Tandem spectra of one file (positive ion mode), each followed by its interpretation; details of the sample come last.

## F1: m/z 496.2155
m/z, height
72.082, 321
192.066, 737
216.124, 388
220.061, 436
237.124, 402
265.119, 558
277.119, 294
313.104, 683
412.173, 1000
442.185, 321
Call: Fragments with one fitting formula: 72.082 C4H10N+. Formula: undetermined. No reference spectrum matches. Observed at 294 s.

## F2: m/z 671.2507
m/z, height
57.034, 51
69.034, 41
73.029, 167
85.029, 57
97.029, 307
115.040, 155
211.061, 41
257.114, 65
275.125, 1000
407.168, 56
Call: Fragments with one fitting formula: 115.040 C5H7O3+, 97.029 C5H5O2+, 85.029 C4H5O2+, 73.029 C3H5O2+. Tentative formulas, best first: C26H43N2O18+ (score 0.34, explains 85%). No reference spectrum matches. Observed at 294 s.

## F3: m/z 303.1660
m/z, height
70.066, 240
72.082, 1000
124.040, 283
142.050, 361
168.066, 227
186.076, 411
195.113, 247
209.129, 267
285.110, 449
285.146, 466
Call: Fragments with one fitting formula: 168.066 C8H10NO3+, 142.050 C6H8NO3+, 124.040 C6H6NO2+, 72.082 C4H10N+, 70.066 C4H8N+. Often a marker: 70.066 (proline immonium); isomers are possible. Formula: undetermined. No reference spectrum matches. Observed at 293 s.

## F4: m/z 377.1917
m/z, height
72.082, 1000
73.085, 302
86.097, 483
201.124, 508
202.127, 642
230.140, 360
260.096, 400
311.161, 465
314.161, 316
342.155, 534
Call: Likely formula C16H28N2O8 ([M+H]+, ion C16H29N2O8+). Confidence 0.73. Observed at 294 s.
Annotated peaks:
  72.082: C4H10N+
  86.097: C5H12N+
  201.124: C9H17N2O3+
  230.140: C11H20NO4+
  311.161: C15H23N2O5+
  314.161: C15H24NO6+
  342.155: C16H24NO7+

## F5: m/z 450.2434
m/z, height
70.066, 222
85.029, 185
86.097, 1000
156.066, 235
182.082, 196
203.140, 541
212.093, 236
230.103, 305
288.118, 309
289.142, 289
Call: Fragments with one fitting formula: 156.066 C7H10NO3+, 86.097 C5H12N+, 85.029 C4H5O2+, 70.066 C4H8N+. Often a marker: 86.097 (leucine or isoleucine immonium), 70.066 (proline immonium); isomers are possible. Formula: undetermined. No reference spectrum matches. Observed at 294 s.

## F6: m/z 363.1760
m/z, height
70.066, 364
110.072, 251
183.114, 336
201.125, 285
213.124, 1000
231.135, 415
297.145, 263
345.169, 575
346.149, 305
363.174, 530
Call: Neutral losses: C5H8O4 to 231.135, C6H10O5 to 201.125, C6H12O6 to 183.114. Fragments with one fitting formula: 110.072 C5H8N3+, 70.066 C4H8N+. Often a marker: 110.072 (histidine immonium), 70.066 (proline immonium); isomers are possible. Formula: undetermined. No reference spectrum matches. Observed at 294 s.

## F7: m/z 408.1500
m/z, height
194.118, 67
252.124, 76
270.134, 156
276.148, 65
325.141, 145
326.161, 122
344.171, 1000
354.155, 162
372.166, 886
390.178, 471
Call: Ion formula probably C16H26NO11+. This ion alone may not settle the call. Observed at 294 s.

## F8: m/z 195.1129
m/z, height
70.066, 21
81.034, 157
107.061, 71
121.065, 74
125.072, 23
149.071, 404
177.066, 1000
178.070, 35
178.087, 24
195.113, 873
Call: Likely formula C10H14N2O2 ([M+H]+, ion C10H15N2O2+). Observed at 293 s.

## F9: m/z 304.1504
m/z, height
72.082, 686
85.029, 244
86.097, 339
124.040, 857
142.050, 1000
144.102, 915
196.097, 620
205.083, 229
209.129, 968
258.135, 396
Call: Fragments with one fitting formula: 144.102 C7H14NO2+, 142.050 C6H8NO3+, 124.040 C6H6NO2+, 86.097 C5H12N+, 85.029 C4H5O2+, 72.082 C4H10N+. Often a marker: 86.097 (leucine or isoleucine immonium); isomers are possible. Formula: undetermined. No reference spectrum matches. Observed at 294 s.

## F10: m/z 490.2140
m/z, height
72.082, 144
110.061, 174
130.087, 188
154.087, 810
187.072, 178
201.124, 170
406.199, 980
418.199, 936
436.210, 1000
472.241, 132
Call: Fragments with one fitting formula: 154.087 C8H12NO2+, 130.087 C6H12NO2+, 110.061 C6H8NO+, 72.082 C4H10N+. Formula: undetermined. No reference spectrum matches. Observed at 294 s.

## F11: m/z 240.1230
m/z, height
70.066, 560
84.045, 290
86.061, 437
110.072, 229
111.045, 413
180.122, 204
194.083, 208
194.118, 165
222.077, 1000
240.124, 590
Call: Likely formula C12H17NO4 ([M+H]+, ion C12H18NO4+). Confidence 0.95. Observed at 294 s.
Annotated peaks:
  70.066: C4H8N+
  84.045: C4H6NO+
  86.061: C4H8NO+
  111.045: C6H7O2+
  194.083: C10H12NO3+
  194.118: C11H16NO2+
  240.124: C12H18NO4+ precursor

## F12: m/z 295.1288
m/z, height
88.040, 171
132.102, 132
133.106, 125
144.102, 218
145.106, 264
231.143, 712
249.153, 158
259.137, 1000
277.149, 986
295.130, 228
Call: Fragments with one fitting formula: 144.102 C7H14NO2+, 132.102 C6H14NO2+, 88.040 C3H6NO2+. Formula: undetermined. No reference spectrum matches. Observed at 293 s.

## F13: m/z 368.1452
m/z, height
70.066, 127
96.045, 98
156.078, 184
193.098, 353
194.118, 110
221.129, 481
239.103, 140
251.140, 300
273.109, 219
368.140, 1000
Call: Neutral losses: C5H7NO3 to 239.103. Tentative formulas, best first: C16H22N3O7+ (score 0.71, explains 88%). Top candidate: [M+H]+ of C16H21N3O7. Assuming C16H22N3O7+: main product ions: 273.109 C11H17N2O6+, 251.140 C13H19N2O3+, 239.103 C11H15N2O4+, 221.129 C12H17N2O2+, 194.118 C11H16NO2+, 193.098 C10H13N2O2+, 156.078 C6H10N3O2+, 96.045 C5H6NO+, 70.066 C4H8N+. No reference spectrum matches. Observed at 293 s.

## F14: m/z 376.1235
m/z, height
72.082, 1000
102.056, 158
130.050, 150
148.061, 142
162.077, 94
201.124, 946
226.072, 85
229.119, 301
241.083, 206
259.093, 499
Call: Fragments with one fitting formula: 162.077 C6H12NO4+, 130.050 C5H8NO3+, 102.056 C4H8NO2+, 72.082 C4H10N+. Formula: undetermined. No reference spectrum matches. Observed at 294 s.

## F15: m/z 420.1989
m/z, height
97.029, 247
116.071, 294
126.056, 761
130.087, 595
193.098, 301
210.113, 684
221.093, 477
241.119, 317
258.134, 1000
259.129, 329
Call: Fragments with one fitting formula: 130.087 C6H12NO2+, 126.056 C6H8NO2+, 116.071 C5H10NO2+, 97.029 C5H5O2+. Formula: undetermined. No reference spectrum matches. Observed at 294 s.

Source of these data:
Source given for the study: cereal vinegar sediment (food)
MS platform: Q Exactive HF-X
Extract: 80% methanol
Method: positive mode, HSS T3, Q Exactive HF-X
Material: cereal vinegar sediment
Study: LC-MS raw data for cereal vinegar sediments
